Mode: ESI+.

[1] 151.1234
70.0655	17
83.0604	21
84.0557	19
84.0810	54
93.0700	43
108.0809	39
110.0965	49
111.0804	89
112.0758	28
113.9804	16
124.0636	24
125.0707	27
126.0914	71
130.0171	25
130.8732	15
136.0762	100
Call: Composition C9H15N2+; not identified further. A better scan would help confirm this. Some main peaks are unassigned, so the spectrum may be mixed. RT 130 s.

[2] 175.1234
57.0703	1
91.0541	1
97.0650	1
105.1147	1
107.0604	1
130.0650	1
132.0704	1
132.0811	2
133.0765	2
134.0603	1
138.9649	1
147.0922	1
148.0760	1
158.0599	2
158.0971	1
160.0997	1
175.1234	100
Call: Composition C11H15N2+; not identified further. Confidence 1.00. RT 131 s.
Peak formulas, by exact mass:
  175.1234 C11H15N2+ (precursor)
  160.0997 C10H12N2+•
  158.0971 C11H12N+ (loss of NH3)
  147.0922 C9H11N2+ (loss of C2H4)
  133.0765 C8H9N2+ (loss of C3H6)
  132.0811 C9H10N+ (loss of C2H5N)
  130.0650 C9H8N+ (loss of C2H7N)
  107.0604 C6H7N2+ (loss of C5H8)
  91.0541 C7H7+ (loss of C4H8N2)
  57.0703 C4H9+

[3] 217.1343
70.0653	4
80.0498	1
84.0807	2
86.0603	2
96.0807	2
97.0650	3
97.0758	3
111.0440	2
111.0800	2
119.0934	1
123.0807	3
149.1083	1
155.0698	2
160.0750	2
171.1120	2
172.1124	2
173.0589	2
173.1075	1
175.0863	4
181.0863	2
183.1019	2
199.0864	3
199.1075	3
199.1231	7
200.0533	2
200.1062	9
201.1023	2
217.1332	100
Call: Likely formula C13H16N2O ([M+H]+, ion C13H17N2O+). Confidence 0.75. RT 131 s.
Peak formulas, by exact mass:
  217.1332 C13H17N2O+ (precursor)
  201.1023 C12H13N2O+ (loss of CH4)
  199.1231 C13H15N2+ (loss of H2O)
  175.0863 C10H11N2O+ (loss of C3H6)
  173.1075 C11H13N2+ (loss of C2H4O)
  172.1124 C12H14N+ (loss of CH3NO)
  149.1083 C9H13N2+ (loss of C4H4O)
  123.0807 C8H11O+ (loss of C5H6N2)
  111.0800 C7H11O+
  97.0758 C5H9N2+
  97.0650 C6H9O+
  96.0807 C6H10N+
  86.0603 C4H8NO+
  84.0807 C5H10N+
  80.0498 C5H6N+
  70.0653 C4H8N+

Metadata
Source: Homo sapiens
Acquired on: Q Exactive
Method: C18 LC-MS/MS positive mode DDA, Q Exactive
Material: tooth crown (enamel and dentin)
Treatment: hydrogen peroxide bleaching
Project: phase 3 300 human teeth samples
Accession: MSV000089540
